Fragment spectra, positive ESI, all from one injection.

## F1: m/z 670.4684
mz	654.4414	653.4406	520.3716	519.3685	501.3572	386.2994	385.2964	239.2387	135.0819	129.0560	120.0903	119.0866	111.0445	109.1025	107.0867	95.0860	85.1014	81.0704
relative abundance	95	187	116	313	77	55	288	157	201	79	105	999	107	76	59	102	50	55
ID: Ion formula probably C40H64NO7+. Retention 1156 s.
Chance of each structure for C40H60O7 [M+NH4]+: CCCCCCCCCCCCCCCC(=O)OCC(O)C1OC(c2ccc(C)c(C)c2)OC2COC(c3ccc(C)c(C)c3)OC21 (in silico): 11%; CCCCCCCCCCCCCCCC(=O)OC(CO)C1OC(c2ccc(C)c(C)c2)OC2COC(c3ccc(C)c(C)c3)OC21 (in silico): 3%; something else: 86%
Peak formulas, by exact mass: 81.0704: C6H9+; 85.1014: C6H13+; 95.0860: C7H11+; 107.0867: C8H11+; 109.1025: C8H13+; 111.0445: C6H7O2+; 119.0866: C9H11+; 129.0560: C6H9O3+; 135.0819: C9H11O+; 239.2387: C16H31O+; 385.2964: C22H41O5+; 501.3572: C31H49O5+ (loss of C9H15NO2); 519.3685: C31H51O6+ (loss of C9H13NO); 653.4406: C40H61O7+ (loss of NH3); 654.4414: C39H60NO7+ (loss of CH4)

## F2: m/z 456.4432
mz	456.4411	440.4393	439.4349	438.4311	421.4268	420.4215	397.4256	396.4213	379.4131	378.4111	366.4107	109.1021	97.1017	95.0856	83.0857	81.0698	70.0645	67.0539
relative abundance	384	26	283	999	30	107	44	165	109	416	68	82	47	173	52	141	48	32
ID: Likely the lipid Cer 28:0;O2 (C28H57NO3, [M+H]+). Retention 1158 s.
Peak formulas, by exact mass: 70.0645: C4H8N+; 81.0698: C6H9+; 83.0857: C6H11+; 95.0856: C7H11+; 97.1017: C7H13+; 109.1021: C8H13+; 366.4107: C25H52N+ (loss of C3H6O3); 378.4111: C26H52N+ (loss of C2H6O3); 396.4213: C26H54NO+ (loss of C2H4O2); 420.4215: C28H54NO+ (loss of 2 H2O); 438.4311: C28H56NO2+ (loss of H2O); 456.4411: C28H58NO3+ precursor

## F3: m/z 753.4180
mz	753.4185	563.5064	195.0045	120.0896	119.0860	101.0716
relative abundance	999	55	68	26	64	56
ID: Likely siloxane background ion. A better scan would help confirm this. Retention 1166 s.

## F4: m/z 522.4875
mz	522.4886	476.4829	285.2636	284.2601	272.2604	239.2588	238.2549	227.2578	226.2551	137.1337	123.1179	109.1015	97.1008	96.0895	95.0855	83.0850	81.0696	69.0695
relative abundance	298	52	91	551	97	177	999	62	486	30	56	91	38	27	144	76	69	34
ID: Formula candidates: C33H64NO3+ (81% of fragment height). The first would be C33H63NO3 as [M+H]+. If C33H64NO3+: fragment formulas: 476.4829 C32H62NO+, 284.2601 C17H34NO2+, 272.2604 C16H34NO2+, 238.2549 C16H32N+, 226.2551 C15H32N+, 123.1179 C9H15+, 109.1015 C8H13+, 95.0855 C7H11+, 83.0850 C6H11+, 81.0696 C6H9+. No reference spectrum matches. Retention 1265 s.

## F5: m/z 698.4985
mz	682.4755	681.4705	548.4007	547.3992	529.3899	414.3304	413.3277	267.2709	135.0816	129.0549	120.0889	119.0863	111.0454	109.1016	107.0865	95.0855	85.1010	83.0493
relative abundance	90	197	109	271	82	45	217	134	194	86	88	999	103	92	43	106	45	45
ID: Ion formula probably C42H68NO7+. Retention 1203 s.
Chance of each structure for C42H64O7 [M+NH4]+: CCCCCCCCCCCCCCCCCC(=O)OCC(O)C1OC(c2ccc(C)c(C)c2)OC2COC(c3ccc(C)c(C)c3)OC21: 33%; something else: 67%
Peak formulas, by exact mass: 83.0493: C5H7O+; 85.1010: C6H13+; 95.0855: C7H11+; 107.0865: C8H11+; 109.1016: C8H13+; 111.0454: C6H7O2+; 119.0863: C9H11+; 129.0549: C6H9O3+; 135.0816: C9H11O+; 267.2709: C18H35O+; 413.3277: C24H45O5+; 529.3899: C33H53O5+ (loss of C9H15NO2); 547.3992: C33H55O6+ (loss of C9H13NO); 681.4705: C42H65O7+ (loss of NH3)

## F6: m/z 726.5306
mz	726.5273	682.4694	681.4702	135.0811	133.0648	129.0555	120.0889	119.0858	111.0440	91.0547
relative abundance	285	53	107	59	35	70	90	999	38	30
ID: Neutral losses: C2H7N to 681.4702. By mass alone: 119.0858 C9H11+. No confident formula. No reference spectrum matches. Retention 1217 s.

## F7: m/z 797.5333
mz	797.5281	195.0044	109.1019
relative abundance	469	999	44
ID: Ion formula probably C42H79NaO10P+. Retention 1159 s.
Peak formulas, by exact mass: 109.1019: C8H13+; 195.0044: C3H9NaO6P+; 797.5281: C42H79NaO10P+ precursor

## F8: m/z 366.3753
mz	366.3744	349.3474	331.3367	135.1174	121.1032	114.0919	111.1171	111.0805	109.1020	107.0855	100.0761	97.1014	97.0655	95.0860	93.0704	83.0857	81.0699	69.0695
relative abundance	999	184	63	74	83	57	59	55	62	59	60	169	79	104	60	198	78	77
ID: Tentatively the lipid FA 24:1 amide (C24H47NO, [M+H]+). Retention 1153 s.
Peak formulas, by exact mass: 69.0695: C5H9+; 81.0699: C6H9+; 83.0857: C6H11+; 93.0704: C7H9+; 95.0860: C7H11+; 97.0655: C6H9O+; 97.1014: C7H13+; 100.0761: C5H10NO+; 107.0855: C8H11+; 109.1020: C8H13+; 111.0805: C7H11O+; 111.1171: C8H15+; 114.0919: C6H12NO+; 135.1174: C10H15+; 331.3367: C24H43+ (loss of H2O + NH3); 349.3474: C24H45O+ (loss of NH3); 366.3744: C24H48NO+ precursor

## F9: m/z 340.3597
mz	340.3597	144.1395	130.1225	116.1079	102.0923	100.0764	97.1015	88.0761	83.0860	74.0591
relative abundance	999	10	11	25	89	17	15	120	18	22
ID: [M+H]+ of C22H45NO; a weak lead is Docosanamide, CCCCCCCCCCCCCCCCCCCCCC(N)=O or something close to it. Retention 1149 s.
Chance of each structure for C22H45NO [M+H]+: Docosanamide, CCCCCCCCCCCCCCCCCCCCCC(N)=O: 68%; amylamine-C17:0, CCCCCCCCCCCCCCCCC(=O)NCCCCC: 4%; something else: 28%
Peak formulas, by exact mass: 83.0860: C6H11+; 88.0761: C4H10NO+; 97.1015: C7H13+; 100.0764: C5H10NO+; 102.0923: C5H12NO+; 116.1079: C6H14NO+; 130.1225: C7H16NO+; 144.1395: C8H18NO+ (loss of C14H28); 340.3597: C22H46NO+ precursor

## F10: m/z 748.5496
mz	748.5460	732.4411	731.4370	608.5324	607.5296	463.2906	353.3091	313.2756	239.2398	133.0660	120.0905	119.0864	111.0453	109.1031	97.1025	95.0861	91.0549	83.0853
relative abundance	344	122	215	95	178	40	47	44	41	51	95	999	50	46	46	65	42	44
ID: Ion formula probably C40H79NO9P+. A better scan would help confirm this. Retention 1166 s.
Peak formulas, by exact mass: 83.0853: C6H11+; 91.0549: C7H7+; 95.0861: C7H11+; 97.1025: C7H13+; 111.0453: C6H7O2+; 119.0864: C9H11+; 133.0660: C9H9O+; 239.2398: C16H31O+; 313.2756: C19H37O3+; 607.5296: C38H71O5+ (loss of C2H8NO4P); 748.5460: C40H79NO9P+ precursor

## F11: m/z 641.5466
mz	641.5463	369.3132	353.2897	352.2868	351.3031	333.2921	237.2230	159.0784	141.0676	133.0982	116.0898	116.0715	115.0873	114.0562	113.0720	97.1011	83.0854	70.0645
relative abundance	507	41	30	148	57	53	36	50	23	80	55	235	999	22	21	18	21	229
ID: Likely formula C37H72N2O6 ([M+H]+, ion C37H73N2O6+). Retention 1179 s.
Peak formulas, by exact mass: 70.0645: C4H8N+; 115.0873: C5H11N2O+; 116.0715: C5H10NO2+; 133.0982: C5H13N2O2+; 159.0784: C6H11N2O3+; 333.2921: C21H37N2O+; 351.3031: C21H39N2O2+; 352.2868: C21H38NO3+; 369.3132: C21H41N2O3+; 641.5463: C37H73N2O6+ precursor

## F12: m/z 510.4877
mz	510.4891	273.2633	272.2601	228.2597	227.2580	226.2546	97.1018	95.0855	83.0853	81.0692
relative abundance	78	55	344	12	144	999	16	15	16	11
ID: [M+H]+ of C32H63NO3; probably 2-(hexadecanoylamino)hexadecanoic acid, CCCCCCCCCCCCCCCC(=O)NC(CCCCCCCCCCCCCC)C(=O)O or a near isomer. Retention 1288 s.
Chance of each structure for C32H63NO3 [M+H]+: 2-(hexadecanoylamino)hexadecanoic acid, CCCCCCCCCCCCCCCC(=O)NC(CCCCCCCCCCCCCC)C(=O)O: 79%; something else: 21%
Peak formulas, by exact mass: 226.2546: C15H32N+; 272.2601: C16H34NO2+; 510.4891: C32H64NO3+ precursor

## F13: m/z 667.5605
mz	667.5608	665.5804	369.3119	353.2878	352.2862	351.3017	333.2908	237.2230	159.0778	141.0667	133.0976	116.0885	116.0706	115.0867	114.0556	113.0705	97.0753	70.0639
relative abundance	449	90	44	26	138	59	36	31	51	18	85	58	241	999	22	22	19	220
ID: Likely formula C39H74N2O6 ([M+H]+, ion C39H75N2O6+). Likely class: Carboxylic acids and derivatives. Retention 1281 s.
Chance of each structure for C39H74N2O6 [M+H]+: CCCCCCC=CCCCCCCCC(O)CC(=O)OC(CCCCCCCCCCCCC)CC(=O)NC(CCCN)C(=O)O (in silico): 11%; something else: 89%
Peak formulas, by exact mass: 115.0867: C5H11N2O+; 116.0706: C5H10NO2+; 133.0976: C5H13N2O2+; 159.0778: C6H11N2O3+; 351.3017: C21H39N2O2+; 352.2862: C21H38NO3+; 369.3119: C21H41N2O3+; 667.5608: C39H75N2O6+ precursor

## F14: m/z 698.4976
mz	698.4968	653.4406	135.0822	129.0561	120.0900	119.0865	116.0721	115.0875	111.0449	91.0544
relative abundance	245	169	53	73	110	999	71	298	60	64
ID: Ion formula probably C42H68NO7+. A better scan would help confirm this. Retention 1169 s.
Chance of each structure for C42H64O7 [M+NH4]+: CCCCCCCCCCCCCCCCCC(=O)OCC(O)C1OC(c2ccc(C)c(C)c2)OC2COC(c3ccc(C)c(C)c3)OC21: 15%; something else: 85%
Peak formulas, by exact mass: 91.0544: C7H7+; 111.0449: C6H7O2+; 119.0865: C9H11+; 129.0561: C6H9O3+; 135.0822: C9H11O+; 653.4406: C40H61O7+ (loss of C2H7N); 698.4968: C42H68NO7+ precursor

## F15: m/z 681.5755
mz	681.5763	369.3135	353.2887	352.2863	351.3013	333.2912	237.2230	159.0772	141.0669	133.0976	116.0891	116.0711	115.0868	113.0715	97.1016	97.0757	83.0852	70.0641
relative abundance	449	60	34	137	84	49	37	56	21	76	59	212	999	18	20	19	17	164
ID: [M+H]+ of C40H76N2O6; a weak lead is CCCCCCCCCCCCCC(CC(=O)NC(CCCN)C(=O)O)OC(=O)CC(O)CCCCCCCC1CC1CCCCCC or something close to it. Retention 1365 s.
Chance of each structure for C40H76N2O6 [M+H]+: CCCCCCCCCCCCCC(CC(=O)NC(CCCN)C(=O)O)OC(=O)C(O)CCCCCCCCC1CC1CCCCCC: 30%; CCCCCCCCCCCCCC(CC(=O)NC(CCCN)C(=O)O)OC(=O)CC(O)CCCCCCCC1CC1CCCCCC: 30%; something else: 40%
Peak formulas, by exact mass: 115.0868: C5H11N2O+; 116.0711: C5H10NO2+; 133.0976: C5H13N2O2+; 159.0772: C6H11N2O3+; 333.2912: C21H37N2O+; 351.3013: C21H39N2O2+; 352.2863: C21H38NO3+; 369.3135: C21H41N2O3+; 681.5763: C40H77N2O6+ precursor

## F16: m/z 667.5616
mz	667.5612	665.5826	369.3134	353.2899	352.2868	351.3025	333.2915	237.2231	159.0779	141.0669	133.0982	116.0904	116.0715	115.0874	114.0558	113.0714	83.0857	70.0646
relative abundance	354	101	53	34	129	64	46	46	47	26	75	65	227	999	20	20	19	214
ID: Likely formula C39H74N2O6 ([M+H]+, ion C39H75N2O6+). Likely class: Carboxylic acids and derivatives. Retention 1206 s.
Chance of each structure for C39H74N2O6 [M+H]+: CCCCCCC=CCCCCCCCC(O)CC(=O)OC(CCCCCCCCCCCCC)CC(=O)NC(CCCN)C(=O)O (in silico): 11%; something else: 89%
Peak formulas, by exact mass: 70.0646: C4H8N+; 115.0874: C5H11N2O+; 116.0715: C5H10NO2+; 133.0982: C5H13N2O2+; 159.0779: C6H11N2O3+; 237.2231: C16H29O+; 333.2915: C21H37N2O+; 351.3025: C21H39N2O2+; 352.2868: C21H38NO3+; 369.3134: C21H41N2O3+; 667.5612: C39H75N2O6+ precursor

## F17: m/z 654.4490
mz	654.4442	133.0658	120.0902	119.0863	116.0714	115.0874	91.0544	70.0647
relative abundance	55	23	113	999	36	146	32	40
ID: By mass alone: 119.0863 C9H11+, 115.0874 C5H11N2O+. No confident formula. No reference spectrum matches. Retention 1170 s.

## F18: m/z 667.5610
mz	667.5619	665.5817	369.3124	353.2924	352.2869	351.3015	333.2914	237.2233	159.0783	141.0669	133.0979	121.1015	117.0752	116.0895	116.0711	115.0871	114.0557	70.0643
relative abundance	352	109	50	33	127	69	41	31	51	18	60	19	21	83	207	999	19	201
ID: Likely formula C39H74N2O6 ([M+H]+, ion C39H75N2O6+). Likely class: Carboxylic acids and derivatives. Retention 1251 s.
Chance of each structure for C39H74N2O6 [M+H]+: CCCCCCC=CCCCCCCCC(O)CC(=O)OC(CCCCCCCCCCCCC)CC(=O)NC(CCCN)C(=O)O (in silico): 11%; something else: 89%
Peak formulas, by exact mass: 70.0643: C4H8N+; 115.0871: C5H11N2O+; 116.0711: C5H10NO2+; 133.0979: C5H13N2O2+; 159.0783: C6H11N2O3+; 333.2914: C21H37N2O+; 351.3015: C21H39N2O2+; 352.2869: C21H38NO3+; 369.3124: C21H41N2O3+; 667.5619: C39H75N2O6+ precursor

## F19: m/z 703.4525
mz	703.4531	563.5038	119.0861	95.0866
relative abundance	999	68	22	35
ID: Ion formula probably C42H64NaO7+. A better scan would help confirm this. Retention 1203 s.

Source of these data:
Organism or sample type: Burkholderia
MS platform: impact
Sample: strain: Burkholderia cenocepacia J2315; time: 48 h; extract: ethyl acetate; medium: LB
Project: Burkholderia trimethoprim LB
